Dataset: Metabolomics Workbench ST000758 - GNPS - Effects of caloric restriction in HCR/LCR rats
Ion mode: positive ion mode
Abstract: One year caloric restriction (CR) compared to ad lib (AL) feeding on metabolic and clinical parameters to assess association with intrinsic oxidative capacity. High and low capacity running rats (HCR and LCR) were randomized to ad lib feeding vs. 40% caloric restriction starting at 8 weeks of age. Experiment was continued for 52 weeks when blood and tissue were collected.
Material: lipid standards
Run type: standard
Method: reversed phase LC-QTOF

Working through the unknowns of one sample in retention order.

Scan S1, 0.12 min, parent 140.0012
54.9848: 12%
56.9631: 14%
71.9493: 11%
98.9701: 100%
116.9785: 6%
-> Reads as inorganic or metal-containing ion. (p = 0.80)

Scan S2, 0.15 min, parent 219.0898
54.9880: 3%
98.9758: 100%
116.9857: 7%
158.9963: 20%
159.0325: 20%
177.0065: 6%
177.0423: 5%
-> Reads as metal adduct ion. (p = 0.71)

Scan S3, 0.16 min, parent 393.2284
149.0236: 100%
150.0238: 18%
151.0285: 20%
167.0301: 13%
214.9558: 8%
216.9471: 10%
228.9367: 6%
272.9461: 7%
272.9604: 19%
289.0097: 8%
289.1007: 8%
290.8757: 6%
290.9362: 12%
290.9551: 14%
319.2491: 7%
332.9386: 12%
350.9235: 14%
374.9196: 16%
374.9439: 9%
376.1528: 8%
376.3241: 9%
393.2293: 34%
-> Ion formula probably C22H33O6+. This scan alone may not settle the call.

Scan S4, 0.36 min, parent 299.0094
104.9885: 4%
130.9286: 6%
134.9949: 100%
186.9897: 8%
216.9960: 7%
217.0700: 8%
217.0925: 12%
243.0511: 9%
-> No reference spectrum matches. Candidate ion formulas, none certain: C7H12N2O7PS+ 0.10.

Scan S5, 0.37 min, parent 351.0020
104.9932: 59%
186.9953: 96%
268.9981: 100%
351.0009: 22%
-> Reads as salt cluster ion (C8H12O8Na5+). (p = 0.88)

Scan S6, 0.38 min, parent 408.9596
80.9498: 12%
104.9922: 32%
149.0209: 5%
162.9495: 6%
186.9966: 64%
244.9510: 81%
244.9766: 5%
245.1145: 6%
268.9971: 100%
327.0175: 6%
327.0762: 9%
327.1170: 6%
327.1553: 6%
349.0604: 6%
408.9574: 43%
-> Reads as salt cluster ion (C8H12O8ClNa6+). (p = 0.92)

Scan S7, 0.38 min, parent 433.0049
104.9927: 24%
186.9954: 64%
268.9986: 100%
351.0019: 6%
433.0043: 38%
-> Reads as salt cluster ion (C10H15O10Na6+). (p = 0.83)

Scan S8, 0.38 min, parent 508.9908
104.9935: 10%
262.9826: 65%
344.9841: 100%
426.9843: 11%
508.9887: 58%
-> Reads as inorganic or metal-containing ion. (p = 0.80)

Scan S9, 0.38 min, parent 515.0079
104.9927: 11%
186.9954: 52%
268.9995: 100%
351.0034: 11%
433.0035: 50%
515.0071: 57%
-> Reads as salt cluster ion (C12H18O12Na7+). (p = 0.92)

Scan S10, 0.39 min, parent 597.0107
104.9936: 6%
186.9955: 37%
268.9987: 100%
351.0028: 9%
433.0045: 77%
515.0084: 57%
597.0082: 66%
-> Reads as salt cluster ion (C14H21O14Na8+). (p = 0.87)

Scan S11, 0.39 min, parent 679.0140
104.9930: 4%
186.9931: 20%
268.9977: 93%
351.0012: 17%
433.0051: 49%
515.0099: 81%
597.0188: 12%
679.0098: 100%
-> Reads as salt cluster ion (C16H24O16Na9+). (p = 0.87)

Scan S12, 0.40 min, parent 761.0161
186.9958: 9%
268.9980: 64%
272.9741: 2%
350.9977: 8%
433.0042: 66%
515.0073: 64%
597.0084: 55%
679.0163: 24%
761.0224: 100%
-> Reads as salt cluster ion (C18H27O18Na10+). (p = 0.86)

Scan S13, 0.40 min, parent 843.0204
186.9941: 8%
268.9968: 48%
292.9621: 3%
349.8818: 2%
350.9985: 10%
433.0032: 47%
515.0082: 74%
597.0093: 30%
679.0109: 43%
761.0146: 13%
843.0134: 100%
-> Reads as salt cluster ion (C20H30O20Na11+). (p = 0.83)

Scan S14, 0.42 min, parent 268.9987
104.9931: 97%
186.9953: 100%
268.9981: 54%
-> Reads as salt cluster ion (C6H9O6Na4+). (p = 0.97)

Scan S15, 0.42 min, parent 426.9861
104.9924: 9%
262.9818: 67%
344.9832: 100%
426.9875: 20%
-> Reads as inorganic or metal-containing ion. (p = 0.80)

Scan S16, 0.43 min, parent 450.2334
155.0701: 17% "C8H11O3+"
173.0803: 5% "C8H13O4+"
217.1061: 4% "C10H17O5+"
389.1801: 7% "C18H29O9+ loss of C2H7NO"
433.2073: 100% "C20H33O10+ loss of NH3"
450.2323: 38% "C20H36NO10+ (precursor)"
-> [M+NH4]+ of C20H32O10, probably 1,4,7,14,17,20-hexaoxacyclohexacosane-8,13,21,26-tetrone, O=C1CCCCC(=O)OCCOCCOC(=O)CCCCC(=O)OCCOCCO1. Class: Carboxylic acids and derivatives. (p = 0.74).
Structure candidates for C20H32O10 [M+NH4]+, most likely first: 74% 1,4,7,14,17,20-hexaoxacyclohexacosane-8,13,21,26-tetrone, O=C1CCCCC(=O)OCCOCCOC(=O)CCCCC(=O)OCCOCCO1; 26% not listed

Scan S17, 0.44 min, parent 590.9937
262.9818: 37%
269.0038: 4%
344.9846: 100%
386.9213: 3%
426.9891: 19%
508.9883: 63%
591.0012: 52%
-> Reads as inorganic or metal-containing ion. (p = 0.80)

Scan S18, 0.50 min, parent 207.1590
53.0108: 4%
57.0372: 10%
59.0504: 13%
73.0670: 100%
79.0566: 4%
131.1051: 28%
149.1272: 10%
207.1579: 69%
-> Ion formula C10H23O4+; adduct and structure open. This scan alone may not settle the call. Much of the strong signal is not assigned to this ion.

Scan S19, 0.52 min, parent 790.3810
105.0703: 5% "C8H9+"
121.0649: 3%
267.1220: 9% "C14H19O5+"
387.1796: 100% "C22H27O6+"
404.2060: 52% "C22H30NO6+"
790.3773: 18% "C44H56NO12+ (precursor)"
-> Ion formula probably C44H56NO12+. This ion alone may not settle the call. (p = 0.55)

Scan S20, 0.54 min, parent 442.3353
59.0523: 13%
117.0933: 11%
175.1335: 19% "C9H19O3+"
233.1743: 13% "C12H25O4+"
291.2178: 5%
425.3095: 100% "C21H45O8+ loss of NH3"
442.3381: 90% "C21H48NO8+ (precursor)"
-> [M+NH4]+ of C21H44O8; probably PPG (7), CC(O)COC(C)COC(C)COC(C)COC(C)COC(C)COC(C)CO or a near isomer. Class: Organooxygen compounds. (p = 0.78).
Structure candidates for C21H44O8 [M+NH4]+, most likely first: 41% PPG (7), CC(O)COC(C)COC(C)COC(C)COC(C)COC(C)COC(C)CO; 7% CC(O)COCC(C)OCC(C)OCC(C)OCC(C)OCC(C)OCC(C)O; 6% OCCCOCCCOCCCOCCCOCCCOCCCOCCCO; 46% not listed

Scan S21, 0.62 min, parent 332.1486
105.0341: 11% "C7H5O+ benzoyl"
149.0600: 100% "C9H9O2+ loss of C9H13NO3"
315.1252: 11%
-> [M+NH4]+ of C18H18O5, probably Diethylene glycol dibenzoate, O=C(OCCOCCOC(=O)c1ccccc1)c1ccccc1. Class: Benzene and substituted derivatives. (p = 0.87).
Structure candidates for C18H18O5 [M+NH4]+, most likely first: 87% Diethylene glycol dibenzoate, O=C(OCCOCCOC(=O)c1ccccc1)c1ccccc1; 13% not listed

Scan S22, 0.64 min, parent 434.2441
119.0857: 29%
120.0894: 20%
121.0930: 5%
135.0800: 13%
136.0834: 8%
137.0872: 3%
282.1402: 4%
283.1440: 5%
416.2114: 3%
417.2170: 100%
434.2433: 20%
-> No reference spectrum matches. Candidate ion formulas, none certain: C26H32N3O3+ 0.84. If right, neutral C26H31N3O3, [M+H]+. Under C26H32N3O3+: main product ions: 417.2170 C26H29N2O3+, 283.1440 C17H19N2O2+, 135.0800 C9H11O+, 119.0857 C9H11+. Mass differences fit NH3 to 417.2170.
